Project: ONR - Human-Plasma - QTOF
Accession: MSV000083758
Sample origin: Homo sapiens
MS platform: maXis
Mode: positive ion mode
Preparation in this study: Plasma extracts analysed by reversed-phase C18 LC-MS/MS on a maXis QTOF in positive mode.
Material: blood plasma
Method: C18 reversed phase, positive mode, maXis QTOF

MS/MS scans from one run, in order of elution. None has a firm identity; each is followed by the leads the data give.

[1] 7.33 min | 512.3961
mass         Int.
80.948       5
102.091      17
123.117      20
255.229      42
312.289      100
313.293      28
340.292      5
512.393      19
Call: C29H54NO6+; most likely C29H53NO6 as [M+H]+. No structure assigned. Estimated probability 0.75.
Structure candidates for C29H53NO6 [M+H]+, most likely first: CCCCCCCCCCCCCC(=O)OCCN1C(C)(C)CC(OC(=O)CCC(=O)O)CC1(C)C (in silico) (17%) | none of these (83%)
Annotated peaks: 512.393 = precursor | 312.289 = C19H38NO2+ | 255.229 = C16H31O2+ | 123.117 = C9H15+ | 102.091 = C5H12NO+

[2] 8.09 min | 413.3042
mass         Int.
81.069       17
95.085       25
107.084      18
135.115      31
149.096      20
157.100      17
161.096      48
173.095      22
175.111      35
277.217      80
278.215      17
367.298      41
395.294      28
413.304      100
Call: C27H41O3+; most likely C27H40O3 as [M+H]+. No structure assigned. Class: Steroids and steroid derivatives. Estimated probability 0.92.
Structure candidates for C27H40O3 [M+H]+, most likely first: CC(CCCC(C)C1CCC2C3C=CC4=CC(=O)CCC4(C)C3CCC12C)C(=O)O (in silico) (15%) | COC(=O)CCCCC(C)C1CCC2C3C=CC4=CC(=O)CCC4(C)C3CCC12C (4%) | none of these (81%)
Annotated peaks: 413.304 = precursor | 395.294 = C27H39O2+ (loss of H2O) | 367.298 = C26H39O+ (loss of CH2O2) | 175.111 = C12H15O+ | 173.095 = C12H13O+ | 161.096 = C11H13O+ | 157.100 = C12H13+ | 149.096 = C10H13O+ | 135.115 = C10H15+ | 95.085 = C7H11+ | 81.069 = C6H9+

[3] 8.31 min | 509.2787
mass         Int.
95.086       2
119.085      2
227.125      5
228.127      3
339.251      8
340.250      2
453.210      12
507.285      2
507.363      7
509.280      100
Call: Ion formula probably C29H43NaO4P+. Another ion of the same compound would help confirm this.

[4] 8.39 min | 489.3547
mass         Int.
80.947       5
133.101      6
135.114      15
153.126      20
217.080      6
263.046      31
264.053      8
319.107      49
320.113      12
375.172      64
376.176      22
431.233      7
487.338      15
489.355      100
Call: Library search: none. No formula scored well. Small ions: 133.101 C10H13+.

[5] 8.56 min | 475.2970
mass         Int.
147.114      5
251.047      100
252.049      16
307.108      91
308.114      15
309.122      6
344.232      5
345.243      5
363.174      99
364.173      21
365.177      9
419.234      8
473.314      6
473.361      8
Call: C28H44O4P+; most likely C28H43O4P as [M+H]+. No structure assigned.

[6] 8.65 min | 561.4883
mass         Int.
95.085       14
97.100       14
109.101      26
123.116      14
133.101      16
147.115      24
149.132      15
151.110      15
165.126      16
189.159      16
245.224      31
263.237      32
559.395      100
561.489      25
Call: Composition C36H65O4+; not identified further. Class: Fatty Acyls. Estimated probability 1.00.
Annotated peaks: 561.489 = precursor | 245.224 = C18H29+ | 165.126 = C11H17O+ | 151.110 = C10H15O+ | 149.132 = C11H17+ | 147.115 = C11H15+ | 133.101 = C10H13+ | 123.116 = C9H15+ | 109.101 = C8H13+ | 97.100 = C7H13+ | 95.085 = C7H11+

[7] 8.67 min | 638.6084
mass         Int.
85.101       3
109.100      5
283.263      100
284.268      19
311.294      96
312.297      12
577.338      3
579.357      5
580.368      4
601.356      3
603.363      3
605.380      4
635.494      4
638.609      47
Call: Ion formula probably C40H80NO4+. Estimated probability 0.85.
Annotated peaks: 638.609 = precursor | 311.294 = C20H39O2+ | 283.263 = C18H35O2+ | 109.100 = C8H13+

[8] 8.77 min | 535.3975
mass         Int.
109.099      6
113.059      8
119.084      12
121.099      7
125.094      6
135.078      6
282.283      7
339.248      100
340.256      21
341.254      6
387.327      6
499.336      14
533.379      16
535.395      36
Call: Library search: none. No formula scored well. Small ions: 119.084 C9H11+.

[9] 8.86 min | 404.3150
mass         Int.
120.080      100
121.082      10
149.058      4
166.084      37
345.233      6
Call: [M+H]+ of C25H41NO3; a weak lead is Phe-C16:0, CCCCCCCCCCCCCCCC(=O)NC(Cc1ccccc1)C(=O)O or something close to it. Class: Carboxylic acids and derivatives. Estimated probability 0.64.
Structure candidates for C25H41NO3 [M+H]+, most likely first: Phe-C16:0, CCCCCCCCCCCCCCCC(=O)NC(Cc1ccccc1)C(=O)O (33%) | none of these (67%)
Annotated peaks: 166.084 = C9H12NO2+ | 120.080 = C8H10N+

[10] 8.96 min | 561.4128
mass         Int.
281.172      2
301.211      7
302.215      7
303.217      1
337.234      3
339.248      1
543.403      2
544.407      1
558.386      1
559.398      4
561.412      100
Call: Ion formula probably C34H57O6+. A better scan would help confirm this.

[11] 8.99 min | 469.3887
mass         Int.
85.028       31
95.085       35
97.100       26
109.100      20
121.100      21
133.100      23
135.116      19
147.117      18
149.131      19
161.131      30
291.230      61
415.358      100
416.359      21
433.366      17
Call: Ion formula probably C28H53O5+. A better scan would help confirm this. Estimated probability 0.84.
Structure candidates for C28H52O5 [M+H]+, most likely first: CC(CCCC(C)(O)CCCC(C)C(=O)O)CCCC1(C)CCC2CC(O)C(C)C(C)C2O1 (10%) | none of these (90%)
Annotated peaks: 433.366 = C28H49O3+ (loss of 2 H2O) | 161.131 = C12H17+ | 149.131 = C11H17+ | 147.117 = C11H15+ | 135.116 = C10H15+ | 133.100 = C10H13+ | 121.100 = C9H13+ | 109.100 = C8H13+ | 97.100 = C7H13+ | 95.085 = C7H11+ | 85.028 = C4H5O2+

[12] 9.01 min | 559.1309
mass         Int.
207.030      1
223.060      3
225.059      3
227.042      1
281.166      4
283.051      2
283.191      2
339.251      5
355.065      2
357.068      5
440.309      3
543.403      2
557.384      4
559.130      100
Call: Reads as siloxane background ion. A better scan would help confirm this. Estimated probability 0.93.

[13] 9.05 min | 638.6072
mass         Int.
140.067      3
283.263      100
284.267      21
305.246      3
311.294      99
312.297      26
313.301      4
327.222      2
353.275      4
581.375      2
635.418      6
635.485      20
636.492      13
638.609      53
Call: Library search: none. Ranked ion formulas (unconfirmed): C40H80NO4+ 0.47.

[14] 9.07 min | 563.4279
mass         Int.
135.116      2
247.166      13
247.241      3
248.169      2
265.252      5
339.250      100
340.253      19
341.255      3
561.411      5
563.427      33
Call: Ion formula probably C32H60NaO6+. Estimated probability 0.59.
Annotated peaks: 563.427 = precursor | 265.252 = C18H33O+ | 247.166 = C14H24NaO2+

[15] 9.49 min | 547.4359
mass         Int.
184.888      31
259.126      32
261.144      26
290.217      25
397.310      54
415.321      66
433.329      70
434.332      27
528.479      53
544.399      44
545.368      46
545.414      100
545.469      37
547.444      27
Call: Ion formula probably C34H59O5+. A better scan would help confirm this. Some main peaks are unassigned, so the spectrum may be mixed.

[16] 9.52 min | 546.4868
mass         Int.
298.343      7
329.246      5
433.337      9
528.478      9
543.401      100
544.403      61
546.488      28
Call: Ion formula probably C35H64NO3+. A better scan would help confirm this.

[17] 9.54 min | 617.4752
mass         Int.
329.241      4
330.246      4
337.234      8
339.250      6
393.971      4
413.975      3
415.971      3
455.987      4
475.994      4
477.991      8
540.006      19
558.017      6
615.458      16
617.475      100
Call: Ion formula probably C36H66NaO6+. A better scan would help confirm this.

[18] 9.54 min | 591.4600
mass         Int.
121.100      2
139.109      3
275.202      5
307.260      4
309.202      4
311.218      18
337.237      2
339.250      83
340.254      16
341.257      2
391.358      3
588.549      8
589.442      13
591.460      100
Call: Ion formula probably C36H63O6+. A better scan would help confirm this. Estimated probability 0.75.
Annotated peaks: 591.460 = precursor | 339.250 = C20H35O4+ | 311.218 = C18H31O4+ | 307.260 = C20H35O2+

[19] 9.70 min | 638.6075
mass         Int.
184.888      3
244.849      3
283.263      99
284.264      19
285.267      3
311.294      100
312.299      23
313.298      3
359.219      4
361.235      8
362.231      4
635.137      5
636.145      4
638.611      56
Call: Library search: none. Ranked ion formulas (unconfirmed): C40H80NO4+ 0.74. If C40H80NO4+: assigned ions: 311.294 C20H39O2+, 283.263 C18H35O2+.

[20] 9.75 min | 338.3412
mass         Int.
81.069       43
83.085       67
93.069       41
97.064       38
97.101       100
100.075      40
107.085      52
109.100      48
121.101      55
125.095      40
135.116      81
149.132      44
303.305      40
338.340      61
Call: C22H44NO+; most likely C22H43NO as [M+H]+. No structure assigned. Class: Fatty Acyls. Estimated probability 0.96.
Annotated peaks: 338.340 = precursor | 303.305 = C22H39+ (loss of H2O + NH3) | 149.132 = C11H17+ | 135.116 = C10H15+ | 125.095 = C8H13O+ | 121.101 = C9H13+ | 109.100 = C8H13+ | 107.085 = C8H11+ | 100.075 = C5H10NO+ | 97.101 = C7H13+ | 97.064 = C6H9O+ | 93.069 = C7H9+ | 83.085 = C6H11+ | 81.069 = C6H9+

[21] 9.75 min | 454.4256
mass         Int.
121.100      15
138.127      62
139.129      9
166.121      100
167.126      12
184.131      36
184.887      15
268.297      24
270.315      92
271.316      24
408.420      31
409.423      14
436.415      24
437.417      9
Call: [M+H]+ of C28H55NO3; a weak lead is 10-(octadecylamino)-10-oxodecanoic acid, CCCCCCCCCCCCCCCCCCNC(=O)CCCCCCCCC(=O)O or something close to it. Class: Fatty Acyls. Estimated probability 0.69.
Structure candidates for C28H55NO3 [M+H]+, most likely first: 10-(octadecylamino)-10-oxodecanoic acid, CCCCCCCCCCCCCCCCCCNC(=O)CCCCCCCCC(=O)O (69%) | none of these (31%)
Annotated peaks: 436.415 = C28H54NO2+ (loss of H2O) | 408.420 = C27H54NO+ (loss of CH2O2) | 270.315 = C18H40N+ | 268.297 = C18H38N+ | 184.131 = C10H18NO2+ | 166.121 = C10H16NO+ | 138.127 = C9H16N+ | 121.100 = C9H13+

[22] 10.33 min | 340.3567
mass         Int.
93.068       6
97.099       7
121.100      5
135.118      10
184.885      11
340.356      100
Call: Composition C22H46NO+; not identified further. A better scan would help confirm this.

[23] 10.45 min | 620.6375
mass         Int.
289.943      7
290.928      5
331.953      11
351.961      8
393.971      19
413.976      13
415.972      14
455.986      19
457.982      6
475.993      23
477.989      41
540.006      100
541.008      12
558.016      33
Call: Reads as inorganic or metal-containing ion. A better scan would help confirm this. Estimated probability 0.69.

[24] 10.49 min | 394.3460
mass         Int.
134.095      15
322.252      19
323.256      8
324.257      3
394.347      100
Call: Tentatively DODPA, CC(C)(C)CC(C)(C)c1ccc(Nc2ccc(C(C)(C)CC(C)(C)C)cc2)cc1 (C28H43N, [M+H]+). Class: Benzene and substituted derivatives. Estimated probability 0.70.
Structure candidates for C28H43N [M+H]+, most likely first: DODPA, CC(C)(C)CC(C)(C)c1ccc(Nc2ccc(C(C)(C)CC(C)(C)C)cc2)cc1 (70%) | CCCCCC(C)(C)c1ccc(Nc2ccc(C(C)(C)CCCCC)cc2)cc1 (12%) | CCC(C)(C)C(C)(C)c1ccc(Nc2ccc(C(C)(C)C(C)(C)CC)cc2)cc1 (4%) | none of these (14%)
Annotated peaks: 394.347 = precursor | 322.252 = C23H32N+ (loss of C5H12) | 134.095 = C9H12N+

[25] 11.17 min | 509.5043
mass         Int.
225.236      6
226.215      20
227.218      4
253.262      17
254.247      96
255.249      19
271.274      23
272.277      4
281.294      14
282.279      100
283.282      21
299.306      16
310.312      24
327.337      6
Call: [M+H]+ of C32H64N2O2; a weak lead is N-[2-(tetradecanoylamino)ethyl]hexadecanamide, CCCCCCCCCCCCCCCC(=O)NCCNC(=O)CCCCCCCCCCCCC or something close to it. Class: Fatty Acyls. Estimated probability 0.50.
Structure candidates for C32H64N2O2 [M+H]+, most likely first: N-[2-(tetradecanoylamino)ethyl]hexadecanamide, CCCCCCCCCCCCCCCC(=O)NCCNC(=O)CCCCCCCCCCCCC (50%) | none of these (50%)
Annotated peaks: 327.337 = C20H43N2O+ | 282.279 = C18H36NO+ | 281.294 = C18H37N2+ | 271.274 = C16H35N2O+ | 254.247 = C16H32NO+ | 253.262 = C16H33N2+ | 226.215 = C14H28NO+

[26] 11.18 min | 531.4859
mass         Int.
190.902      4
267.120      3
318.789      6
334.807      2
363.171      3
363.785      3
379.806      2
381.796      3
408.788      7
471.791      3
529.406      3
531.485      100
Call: Composition C32H64N2NaO2+; not identified further. Another ion of the same compound would help confirm this.

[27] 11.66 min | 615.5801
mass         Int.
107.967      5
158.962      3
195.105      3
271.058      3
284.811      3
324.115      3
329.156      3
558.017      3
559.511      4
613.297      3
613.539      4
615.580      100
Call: Composition C38H76N2NaO2+; not identified further. Another ion of the same compound would help confirm this.

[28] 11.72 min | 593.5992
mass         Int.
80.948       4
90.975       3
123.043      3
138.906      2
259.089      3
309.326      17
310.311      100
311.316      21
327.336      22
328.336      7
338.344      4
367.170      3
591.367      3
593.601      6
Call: [M+H]+ of C38H76N2O2; probably CCCCCCCCCCCCCCCCCC(=O)NCCNC(=O)CCCCCCCCCCCCCCCCC or a near isomer. Class: Fatty Acyls. Estimated probability 0.75.
Structure candidates for C38H76N2O2 [M+H]+, most likely first: CCCCCCCCCCCCCCCCCC(=O)NCCNC(=O)CCCCCCCCCCCCCCCCC (75%) | none of these (25%)
Annotated peaks: 593.601 = precursor | 327.336 = C20H43N2O+ | 310.311 = C20H40NO+ | 309.326 = C20H41N2+

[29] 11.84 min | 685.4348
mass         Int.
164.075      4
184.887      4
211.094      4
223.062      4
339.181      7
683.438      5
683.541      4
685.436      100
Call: Composition C42H63NaO4P+; not identified further. Another ion of the same compound would help confirm this.
